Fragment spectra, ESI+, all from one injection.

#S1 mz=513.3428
* (513.3426, 71) = precursor
* (427.2687, 39) = C23H39O7+ loss of C5H10O
* (409.2582, 9) = C23H37O6+
* (257.1750, 69) = C14H25O4+
* (239.1645, 30) = C14H23O3+
* (221.1540, 22) = C14H21O2+
* (189.1123, 100) = C9H17O4+
* (171.1016, 24) = C9H15O3+
* (153.0910, 26) = C9H13O2+
* (135.0803, 8) = C9H11O+
* (125.0962, 76) = C8H13O+
* (107.0856, 20) = C8H11+
* (97.1013, 60) = C7H13+
* (93.0698, 10) = C7H9+
* (83.0858, 15) = C6H11+
* (69.0703, 83) = C5H9+
* (67.0547, 15) = C5H7+
* (55.0548, 12) = C4H7+
ID: Ion formula probably C28H49O8+. Estimated probability 0.74. RT 5.4 min.

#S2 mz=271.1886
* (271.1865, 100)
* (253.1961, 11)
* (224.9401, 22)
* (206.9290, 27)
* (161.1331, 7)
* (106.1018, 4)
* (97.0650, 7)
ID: Likely inorganic or metal-containing ion. A better scan would help confirm this. Estimated probability 0.78. RT 4.0 min.

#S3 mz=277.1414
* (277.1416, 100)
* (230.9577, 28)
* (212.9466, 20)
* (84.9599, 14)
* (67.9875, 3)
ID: Ion formula C14H22NaO4+; adduct and structure open. Another ion of the same compound would help confirm this. RT 4.1 min.

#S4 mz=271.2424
* (271.2426, 100) = precursor
* (224.9398, 27)
* (215.1800, 15) = C16H23+ loss of C4H8
* (206.9299, 29)
* (201.1645, 9) = C15H21+ loss of C5H10
* (188.9184, 8)
* (178.9341, 9)
* (175.1492, 9) = C13H19+ loss of C7H12
* (161.1329, 15) = C12H17+
* (160.9241, 7)
* (135.1178, 8) = C10H15+
* (123.1169, 8) = C9H15+
* (121.1012, 10) = C9H13+
* (119.0858, 11) = C9H11+
* (109.1014, 13) = C8H13+
* (107.0854, 13) = C8H11+
* (95.0856, 9) = C7H11+
* (84.9599, 10)
ID: Ion formula probably C20H31+. Estimated probability 0.50. RT 4.5 min.

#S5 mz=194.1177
* (194.1178, 100) = precursor
* (135.0441, 47) = C8H7O2+ loss of C3H9N
* (129.9782, 2)
* (112.9779, 2)
* (111.9684, 5)
* (107.0492, 2) = C7H7O+ loss of C4H9NO
* (64.0074, 1)
* (60.9891, 1)
* (58.9608, 2)
* (58.0657, 14) = C3H8N+
ID: Tentatively (4-carboxyphenyl)methyl-trimethylazanium, C[N+](C)(C)Cc1ccc(C(=O)O)cc1 (C11H16NO2, [M]+). Estimated probability 0.58. RT 5.4 min.
Candidates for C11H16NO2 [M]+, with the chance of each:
  (4-carboxyphenyl)methyl-trimethylazanium, C[N+](C)(C)Cc1ccc(C(=O)O)cc1 0.58
  (3-carboxyphenyl)methyl-trimethylazanium, C[N+](C)(C)Cc1cccc(C(=O)O)c1 0.06
  none of these 0.36

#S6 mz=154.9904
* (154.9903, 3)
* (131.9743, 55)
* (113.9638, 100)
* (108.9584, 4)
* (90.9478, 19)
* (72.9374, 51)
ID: Likely inorganic or metal-containing ion. Estimated probability 0.80. RT 4.3 min.

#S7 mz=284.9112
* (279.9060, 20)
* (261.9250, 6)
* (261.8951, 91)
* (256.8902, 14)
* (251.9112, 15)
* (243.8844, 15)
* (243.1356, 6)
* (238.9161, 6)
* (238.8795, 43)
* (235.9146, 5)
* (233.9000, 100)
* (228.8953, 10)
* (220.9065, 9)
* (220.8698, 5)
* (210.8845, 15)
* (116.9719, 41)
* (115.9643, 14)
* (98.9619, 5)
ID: Likely inorganic or metal-containing ion. Estimated probability 0.80. RT 5.4 min.

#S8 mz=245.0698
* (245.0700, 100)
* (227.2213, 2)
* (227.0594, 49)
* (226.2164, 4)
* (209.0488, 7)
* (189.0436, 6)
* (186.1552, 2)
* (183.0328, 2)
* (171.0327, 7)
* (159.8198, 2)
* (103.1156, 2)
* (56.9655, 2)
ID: Likely metal adduct ion. Estimated probability 0.92. RT 3.8 min.

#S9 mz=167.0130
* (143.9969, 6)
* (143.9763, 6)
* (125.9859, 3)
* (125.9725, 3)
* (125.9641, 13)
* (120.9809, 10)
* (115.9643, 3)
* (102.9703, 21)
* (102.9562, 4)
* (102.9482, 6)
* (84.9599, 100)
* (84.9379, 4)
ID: Likely inorganic or metal-containing ion. Estimated probability 0.80. RT 5.3 min.

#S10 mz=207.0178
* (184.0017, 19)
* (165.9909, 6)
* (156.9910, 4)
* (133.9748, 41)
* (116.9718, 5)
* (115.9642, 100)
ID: Likely inorganic or metal-containing ion. A better scan would help confirm this. Estimated probability 0.78. RT 5.5 min.

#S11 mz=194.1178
* (194.1178, 100) = precursor
* (189.0449, 2)
* (161.1116, 1)
* (148.9946, 1)
* (135.0441, 47) = C8H7O2+ loss of C3H9N
* (111.9681, 1)
* (107.0493, 3) = C7H7O+ loss of C4H9NO
* (103.0837, 1)
* (87.0793, 1)
* (70.9422, 1)
* (58.0656, 14) = C3H8N+
ID: Tentatively (4-carboxyphenyl)methyl-trimethylazanium, C[N+](C)(C)Cc1ccc(C(=O)O)cc1 (C11H16NO2, [M]+). Estimated probability 0.58. RT 4.0 min.
Candidates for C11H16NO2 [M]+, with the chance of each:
  (4-carboxyphenyl)methyl-trimethylazanium, C[N+](C)(C)Cc1ccc(C(=O)O)cc1 0.58
  (3-carboxyphenyl)methyl-trimethylazanium, C[N+](C)(C)Cc1cccc(C(=O)O)c1 0.06
  none of these 0.36

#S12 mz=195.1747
* (195.1745, 62) = precursor
* (167.0703, 5)
* (148.9774, 11)
* (139.1118, 100) = C9H15O+ loss of C4H8
* (136.0470, 5)
* (135.0440, 4)
* (130.9776, 11)
* (113.9643, 3)
* (112.9670, 15)
* (109.1015, 2)
* (95.0492, 3)
* (84.9598, 10)
* (71.9407, 2)
* (57.0704, 29) = C4H9+
* (56.9653, 3)
ID: Ion C13H23O+, likely [M+H]+ of C13H22O; structure open. Estimated probability 0.82. RT 5.2 min.

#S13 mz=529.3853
* (529.3857, 50) = precursor
* (482.3835, 18)
* (342.2644, 19) = C19H36NO4+
* (298.3255, 4)
* (253.9599, 3)
* (199.1568, 4)
* (198.8415, 4)
* (192.2092, 4)
* (140.1435, 58) = C9H18N+
* (123.1171, 31) = C9H15+
* (118.8823, 3)
* (100.9555, 3)
* (84.0810, 7) = C5H10N+
* (83.0858, 22) = C6H11+
* (81.0703, 9) = C6H9+
* (59.0497, 3)
* (58.0657, 100) = C3H8N+
* (57.0704, 4)
ID: Ion C28H53N2O7+, likely [M+H]+ of C28H52N2O7; structure open. Estimated probability 0.85. RT 4.3 min.

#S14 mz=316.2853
* (316.2847, 100) = precursor
* (275.8881, 5)
* (256.2639, 53) = C16H34NO+ loss of C2H4O2
* (230.2475, 6) = C14H32NO+ loss of C4H6O2
* (102.0916, 8) = C5H12NO+
* (93.0188, 4)
* (88.0758, 12) = C4H10NO+
* (87.0442, 89) = C4H7O2+
* (70.0658, 4) = C4H8N+
* (69.8943, 4)
* (57.0707, 4) = C4H9+
ID: [M+H]+ of C18H37NO3; a weak lead is 2-[dodecyl(2-hydroxyethyl)amino]ethyl acetate, CCCCCCCCCCCCN(CCO)CCOC(C)=O or something close to it. Estimated probability 0.59. RT 4.5 min.
Candidates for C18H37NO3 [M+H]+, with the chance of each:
  2-[dodecyl(2-hydroxyethyl)amino]ethyl acetate, CCCCCCCCCCCCN(CCO)CCOC(C)=O 0.59
  none of these 0.41

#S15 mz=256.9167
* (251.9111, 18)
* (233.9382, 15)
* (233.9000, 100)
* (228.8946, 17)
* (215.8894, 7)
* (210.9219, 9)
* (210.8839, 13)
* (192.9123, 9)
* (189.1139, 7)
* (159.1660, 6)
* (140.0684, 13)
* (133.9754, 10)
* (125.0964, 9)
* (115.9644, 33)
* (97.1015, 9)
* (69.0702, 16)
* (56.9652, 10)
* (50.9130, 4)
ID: Likely inorganic or metal-containing ion. Estimated probability 0.80. RT 5.5 min.

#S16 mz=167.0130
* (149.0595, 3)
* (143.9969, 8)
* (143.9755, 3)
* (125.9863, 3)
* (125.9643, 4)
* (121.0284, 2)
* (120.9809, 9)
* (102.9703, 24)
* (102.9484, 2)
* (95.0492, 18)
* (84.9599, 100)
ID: Likely inorganic or metal-containing ion. Estimated probability 0.80. RT 4.7 min.

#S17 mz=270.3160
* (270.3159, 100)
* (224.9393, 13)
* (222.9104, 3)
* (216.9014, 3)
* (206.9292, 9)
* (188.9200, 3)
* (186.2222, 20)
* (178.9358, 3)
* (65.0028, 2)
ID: Ion formula C18H40N+; adduct and structure open. A better scan would help confirm this. RT 4.8 min.

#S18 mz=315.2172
* (315.2167, 100) = precursor
* (257.1761, 16)
* (229.1439, 63) = C12H21O4+ loss of C5H10O
* (211.1336, 10) = C12H19O3+
* (189.1124, 80) = C9H17O4+
* (171.1018, 18) = C9H15O3+
* (153.0909, 12) = C9H13O2+
* (135.0806, 14) = C9H11O+
* (125.0963, 98) = C8H13O+
* (107.0856, 21) = C8H11+
* (97.1012, 73) = C7H13+
* (83.0859, 21) = C6H11+
* (81.0700, 9) = C6H9+
* (80.9486, 8)
* (79.0546, 14) = C6H7+
* (69.0703, 46) = C5H9+
* (67.0546, 12) = C5H7+
* (55.0549, 12) = C4H7+
ID: Ion formula probably C17H31O5+. Estimated probability 0.59. RT 4.1 min.

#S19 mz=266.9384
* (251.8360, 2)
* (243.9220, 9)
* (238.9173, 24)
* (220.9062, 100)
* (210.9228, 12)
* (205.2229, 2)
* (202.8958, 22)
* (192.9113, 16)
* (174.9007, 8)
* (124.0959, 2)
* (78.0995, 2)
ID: Likely inorganic or metal-containing ion. Estimated probability 0.80. RT 5.0 min.

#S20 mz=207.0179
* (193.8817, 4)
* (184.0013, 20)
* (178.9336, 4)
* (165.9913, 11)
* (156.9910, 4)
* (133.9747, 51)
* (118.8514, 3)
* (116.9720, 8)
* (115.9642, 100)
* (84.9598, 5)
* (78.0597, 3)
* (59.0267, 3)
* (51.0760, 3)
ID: Likely inorganic or metal-containing ion. A better scan would help confirm this. Estimated probability 0.78. RT 4.7 min.

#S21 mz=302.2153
* (285.1883, 17) = C16H29O2S+ loss of NH3
* (207.1753, 32) = C14H23O+ loss of C2H9NOS
* (189.1640, 68) = C14H21+
* (165.1640, 100) = C12H21+
* (147.1169, 12) = C11H15+
* (137.0967, 13) = C9H13O+
* (133.1016, 23) = C10H13+
* (125.1325, 8) = C9H17+
* (123.1167, 13) = C9H15+
* (119.0862, 10) = C9H11+
* (109.1013, 47) = C8H13+
* (97.1016, 10) = C7H13+
* (95.0858, 41) = C7H11+
* (91.0541, 8) = C7H7+
* (83.0857, 23) = C6H11+
* (81.0701, 45) = C6H9+
* (69.0705, 18) = C5H9+
* (67.0547, 12) = C5H7+
ID: Ion formula probably C16H32NO2S+. Estimated probability 0.81. RT 4.4 min.

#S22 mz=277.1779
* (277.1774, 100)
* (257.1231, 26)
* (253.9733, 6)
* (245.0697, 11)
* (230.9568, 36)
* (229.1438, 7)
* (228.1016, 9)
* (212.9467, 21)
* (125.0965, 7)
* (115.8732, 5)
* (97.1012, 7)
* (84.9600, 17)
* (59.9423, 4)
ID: Low-mass fragments fit 125.0965 C8H13O+, 97.1012 C7H13+. RT 4.7 min.

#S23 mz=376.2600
* (376.2601, 100) = precursor
* (358.2507, 2)
* (302.1866, 14) = C17H24N3O2+ loss of C4H10O
* (293.1862, 8) = C16H25N2O3+ loss of C5H9N
* (292.2023, 5) = C16H26N3O2+ loss of C5H8O
* (275.1763, 3) = C16H23N2O2+
* (219.1139, 1) = C12H15N2O2+
* (218.1295, 2) = C12H16N3O+
* (210.1129, 1) = C11H16NO3+
* (209.1287, 6) = C11H17N2O2+
* (126.0554, 1) = C6H8NO2+
* (125.0711, 1) = C6H9N2O+
* (57.0705, 11) = C4H9+
ID: [M+H]+ of C21H33N3O3, probably CC(C)(C)C(=O)Nc1cc(NC(=O)C(C)(C)C)cc(NC(=O)C(C)(C)C)c1. Class: Benzene and substituted derivatives. Estimated probability 0.75. RT 4.6 min.
Candidates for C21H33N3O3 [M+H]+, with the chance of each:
  CC(C)(C)C(=O)Nc1cc(NC(=O)C(C)(C)C)cc(NC(=O)C(C)(C)C)c1 0.75
  none of these 0.25

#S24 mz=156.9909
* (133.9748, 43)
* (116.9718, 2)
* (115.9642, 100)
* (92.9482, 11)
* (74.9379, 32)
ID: Likely inorganic or metal-containing ion. Estimated probability 0.80. RT 5.1 min.

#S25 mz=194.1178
* (194.1177, 100) = precursor
* (135.0441, 47) = C8H7O2+ loss of C3H9N
* (129.9793, 1)
* (111.9686, 2)
* (109.9037, 1)
* (107.0493, 2) = C7H7O+ loss of C4H9NO
* (84.9598, 1)
* (58.9611, 1)
* (58.0656, 13) = C3H8N+
ID: Tentatively (4-carboxyphenyl)methyl-trimethylazanium, C[N+](C)(C)Cc1ccc(C(=O)O)cc1 (C11H16NO2, [M]+). Estimated probability 0.58. RT 4.8 min.
Candidates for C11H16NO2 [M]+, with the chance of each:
  (4-carboxyphenyl)methyl-trimethylazanium, C[N+](C)(C)Cc1ccc(C(=O)O)cc1 0.58
  (3-carboxyphenyl)methyl-trimethylazanium, C[N+](C)(C)Cc1cccc(C(=O)O)c1 0.06
  none of these 0.36

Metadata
Organism: Homo sapiens
MS platform: Q Exactive
Sample: clinical group: rheumatoid arthritis; time: 14 days before diet; material: blood serum; treatment: Rox diet
Data set: Pilot Data - Human Rheumatoid arthritis
Tags: blood serum, blood plasma, fecal, human, metabolomics
